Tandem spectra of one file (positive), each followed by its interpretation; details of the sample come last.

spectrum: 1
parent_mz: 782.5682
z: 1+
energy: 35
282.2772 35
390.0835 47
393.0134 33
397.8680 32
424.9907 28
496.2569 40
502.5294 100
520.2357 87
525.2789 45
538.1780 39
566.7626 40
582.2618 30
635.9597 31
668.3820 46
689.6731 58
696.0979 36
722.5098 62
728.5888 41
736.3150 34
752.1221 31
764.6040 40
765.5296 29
Best ion formula, uncertain: C44H81NO8P+. Much of the strong signal is not assigned to this ion. It comes off at 5060 s.

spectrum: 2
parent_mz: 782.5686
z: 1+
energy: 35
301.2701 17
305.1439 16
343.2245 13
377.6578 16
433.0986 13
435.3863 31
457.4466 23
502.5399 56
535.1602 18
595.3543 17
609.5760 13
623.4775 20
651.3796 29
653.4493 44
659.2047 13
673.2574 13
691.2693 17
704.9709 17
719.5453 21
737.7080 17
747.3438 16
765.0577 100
Best ion formula, uncertain: C44H81NO8P+. Much of the strong signal is not assigned to this ion. It comes off at 5058 s.

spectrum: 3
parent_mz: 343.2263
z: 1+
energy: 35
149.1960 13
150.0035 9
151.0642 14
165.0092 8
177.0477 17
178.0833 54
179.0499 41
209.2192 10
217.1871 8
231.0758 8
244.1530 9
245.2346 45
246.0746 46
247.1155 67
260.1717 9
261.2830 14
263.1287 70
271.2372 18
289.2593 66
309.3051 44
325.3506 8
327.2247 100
Best ion formula, uncertain: C22H31O3+. A better scan would help confirm this. Much of the strong signal is not assigned to this ion. It comes off at 5077 s.

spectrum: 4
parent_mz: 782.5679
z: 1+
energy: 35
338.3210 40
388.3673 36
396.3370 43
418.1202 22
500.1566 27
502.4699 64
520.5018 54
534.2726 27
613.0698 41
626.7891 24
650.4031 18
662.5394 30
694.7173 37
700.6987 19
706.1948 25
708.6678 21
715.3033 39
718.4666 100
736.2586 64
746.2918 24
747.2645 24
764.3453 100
Best ion formula, uncertain: C44H81NO8P+. Much of the strong signal is not assigned to this ion. It comes off at 5086 s.

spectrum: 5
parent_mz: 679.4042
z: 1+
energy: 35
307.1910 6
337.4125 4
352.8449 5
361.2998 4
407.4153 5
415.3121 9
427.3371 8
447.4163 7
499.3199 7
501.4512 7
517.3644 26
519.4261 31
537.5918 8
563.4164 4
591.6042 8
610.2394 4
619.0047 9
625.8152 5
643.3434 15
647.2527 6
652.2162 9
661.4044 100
Best ion formula, uncertain: C37H59O11+. Much of the strong signal is not assigned to this ion. It comes off at 5070 s.

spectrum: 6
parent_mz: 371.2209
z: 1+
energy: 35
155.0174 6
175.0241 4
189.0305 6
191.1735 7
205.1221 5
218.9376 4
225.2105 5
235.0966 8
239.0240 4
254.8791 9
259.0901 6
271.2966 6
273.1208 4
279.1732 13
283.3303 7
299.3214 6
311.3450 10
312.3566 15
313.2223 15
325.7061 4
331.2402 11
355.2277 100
Best ion formula, uncertain: C23H31O4+. It comes off at 5052 s.

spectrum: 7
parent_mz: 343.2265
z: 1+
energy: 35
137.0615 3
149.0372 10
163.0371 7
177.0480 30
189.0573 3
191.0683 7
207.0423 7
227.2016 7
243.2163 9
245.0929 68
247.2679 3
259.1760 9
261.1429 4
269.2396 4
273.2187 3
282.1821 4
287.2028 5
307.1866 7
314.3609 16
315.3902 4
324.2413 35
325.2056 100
Best ion formula, uncertain: C22H31O3+. A better scan would help confirm this. Much of the strong signal is not assigned to this ion. It comes off at 5058 s.

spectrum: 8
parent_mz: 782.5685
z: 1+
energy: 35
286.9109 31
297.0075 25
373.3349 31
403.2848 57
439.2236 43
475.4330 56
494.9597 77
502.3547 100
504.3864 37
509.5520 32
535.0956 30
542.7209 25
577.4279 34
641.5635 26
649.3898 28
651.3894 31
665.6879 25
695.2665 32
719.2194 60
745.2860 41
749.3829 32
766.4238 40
Tentatively the lipid PC 36:4 (C44H80NO8P, [M+H]+). Much of the strong signal is not assigned to this ion. It comes off at 5084 s.

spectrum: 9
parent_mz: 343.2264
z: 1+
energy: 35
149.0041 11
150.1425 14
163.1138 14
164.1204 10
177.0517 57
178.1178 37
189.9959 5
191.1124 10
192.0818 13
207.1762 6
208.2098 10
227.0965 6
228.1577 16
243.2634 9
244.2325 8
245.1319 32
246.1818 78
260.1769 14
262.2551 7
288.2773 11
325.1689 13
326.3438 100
Best ion formula, uncertain: C22H31O3+. Much of the strong signal is not assigned to this ion. It comes off at 5066 s.

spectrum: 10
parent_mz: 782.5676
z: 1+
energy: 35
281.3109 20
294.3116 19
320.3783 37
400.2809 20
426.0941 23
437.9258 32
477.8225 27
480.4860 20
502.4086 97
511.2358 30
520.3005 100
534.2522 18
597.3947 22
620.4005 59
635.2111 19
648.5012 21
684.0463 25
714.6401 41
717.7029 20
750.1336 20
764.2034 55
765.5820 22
Composition C44H81NO8P+; not identified further. A better scan would help confirm this. Much of the strong signal is not assigned to this ion. It comes off at 5062 s.

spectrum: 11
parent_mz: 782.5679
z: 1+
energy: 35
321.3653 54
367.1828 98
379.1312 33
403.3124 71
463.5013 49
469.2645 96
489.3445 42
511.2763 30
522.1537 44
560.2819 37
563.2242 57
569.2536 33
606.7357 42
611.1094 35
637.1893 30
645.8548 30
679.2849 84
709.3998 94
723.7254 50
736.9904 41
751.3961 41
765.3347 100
Best ion formula, uncertain: C44H81NO8P+. A better scan would help confirm this. Much of the strong signal is not assigned to this ion. It comes off at 5055 s.

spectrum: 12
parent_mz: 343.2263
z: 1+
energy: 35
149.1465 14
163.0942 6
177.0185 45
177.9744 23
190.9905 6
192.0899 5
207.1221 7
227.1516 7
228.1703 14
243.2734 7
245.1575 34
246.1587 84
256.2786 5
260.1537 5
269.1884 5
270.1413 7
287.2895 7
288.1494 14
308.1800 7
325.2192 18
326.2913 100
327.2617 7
Best ion formula, uncertain: C22H31O3+. Much of the strong signal is not assigned to this ion. It comes off at 5062 s.

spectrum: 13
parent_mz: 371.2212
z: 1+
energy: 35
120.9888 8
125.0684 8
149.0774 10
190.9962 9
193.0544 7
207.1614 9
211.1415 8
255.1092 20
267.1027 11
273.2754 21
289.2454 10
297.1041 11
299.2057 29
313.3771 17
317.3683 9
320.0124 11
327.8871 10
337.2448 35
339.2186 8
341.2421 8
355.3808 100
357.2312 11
Best ion formula, uncertain: C23H31O4+. A better scan would help confirm this. Much of the strong signal is not assigned to this ion. It comes off at 5049 s.

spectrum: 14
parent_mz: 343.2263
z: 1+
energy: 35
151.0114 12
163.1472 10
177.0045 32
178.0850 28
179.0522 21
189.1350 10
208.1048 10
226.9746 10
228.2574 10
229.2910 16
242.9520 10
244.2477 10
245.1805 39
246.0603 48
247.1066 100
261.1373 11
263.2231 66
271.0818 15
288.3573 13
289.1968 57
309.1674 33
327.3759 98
Best ion formula, uncertain: C22H31O3+. A better scan would help confirm this. Much of the strong signal is not assigned to this ion. It comes off at 5076 s.

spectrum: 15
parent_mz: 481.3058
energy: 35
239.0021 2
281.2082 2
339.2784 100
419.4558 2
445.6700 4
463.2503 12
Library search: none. Tentative formulas, best first: C29H41N2O4+, score 0.32. It comes off at 5050 s.

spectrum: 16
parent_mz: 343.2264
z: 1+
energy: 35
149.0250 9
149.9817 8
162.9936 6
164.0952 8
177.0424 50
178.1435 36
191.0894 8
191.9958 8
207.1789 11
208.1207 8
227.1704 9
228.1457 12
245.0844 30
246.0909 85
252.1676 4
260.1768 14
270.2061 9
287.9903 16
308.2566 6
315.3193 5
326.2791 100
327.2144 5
Best ion formula, uncertain: C22H31O3+. A better scan would help confirm this. Much of the strong signal is not assigned to this ion. It comes off at 5064 s.

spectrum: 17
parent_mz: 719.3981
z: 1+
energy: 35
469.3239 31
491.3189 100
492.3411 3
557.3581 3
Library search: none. No formula scored well. It comes off at 5080 s.

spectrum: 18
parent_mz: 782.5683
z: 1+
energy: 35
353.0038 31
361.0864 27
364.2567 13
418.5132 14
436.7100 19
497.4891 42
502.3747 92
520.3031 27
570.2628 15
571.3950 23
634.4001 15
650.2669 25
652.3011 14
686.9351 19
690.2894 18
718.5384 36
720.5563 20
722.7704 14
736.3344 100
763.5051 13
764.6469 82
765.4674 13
Best ion formula, uncertain: C44H81NO8P+. Much of the strong signal is not assigned to this ion. It comes off at 5088 s.

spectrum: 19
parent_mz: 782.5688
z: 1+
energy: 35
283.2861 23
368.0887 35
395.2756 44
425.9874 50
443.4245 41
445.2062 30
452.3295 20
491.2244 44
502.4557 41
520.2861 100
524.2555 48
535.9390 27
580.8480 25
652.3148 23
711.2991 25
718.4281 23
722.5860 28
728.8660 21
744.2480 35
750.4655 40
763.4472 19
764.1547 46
Best ion formula, uncertain: C44H81NO8P+. Much of the strong signal is not assigned to this ion. It comes off at 5064 s.

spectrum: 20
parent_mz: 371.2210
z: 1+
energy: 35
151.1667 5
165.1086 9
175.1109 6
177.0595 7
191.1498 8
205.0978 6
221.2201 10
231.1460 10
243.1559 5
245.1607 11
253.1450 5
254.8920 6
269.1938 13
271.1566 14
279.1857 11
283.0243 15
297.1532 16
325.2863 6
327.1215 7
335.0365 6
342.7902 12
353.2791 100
Best ion formula, uncertain: C23H31O4+. A better scan would help confirm this. Much of the strong signal is not assigned to this ion. It comes off at 5055 s.

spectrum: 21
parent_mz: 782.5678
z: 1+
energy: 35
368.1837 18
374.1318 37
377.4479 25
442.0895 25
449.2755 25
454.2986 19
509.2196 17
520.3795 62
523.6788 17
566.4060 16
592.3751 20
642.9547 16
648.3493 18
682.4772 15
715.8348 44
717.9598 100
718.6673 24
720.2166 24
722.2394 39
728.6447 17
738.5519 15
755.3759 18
Best ion formula, uncertain: C44H81NO8P+. A better scan would help confirm this. Much of the strong signal is not assigned to this ion. It comes off at 5090 s.

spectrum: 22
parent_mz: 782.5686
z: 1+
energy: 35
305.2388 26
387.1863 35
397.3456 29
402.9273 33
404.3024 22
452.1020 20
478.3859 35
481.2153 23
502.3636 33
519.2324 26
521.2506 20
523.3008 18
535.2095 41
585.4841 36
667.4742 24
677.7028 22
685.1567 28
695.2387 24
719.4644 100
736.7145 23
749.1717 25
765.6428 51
Best ion formula, uncertain: C44H81NO8P+. Much of the strong signal is not assigned to this ion. It comes off at 5081 s.

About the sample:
Listed for the study as a whole: Petroselinum crispum, blank sample
Acquired on: LTQ-FT (Thermo Fisher Scientific)
Sample: treatment: greenhouse grown, 15N labeled; tissue: shoot; organism: Petroselinum crispum; cultivar: Paramount
Study: LC-MS analysis of parsley
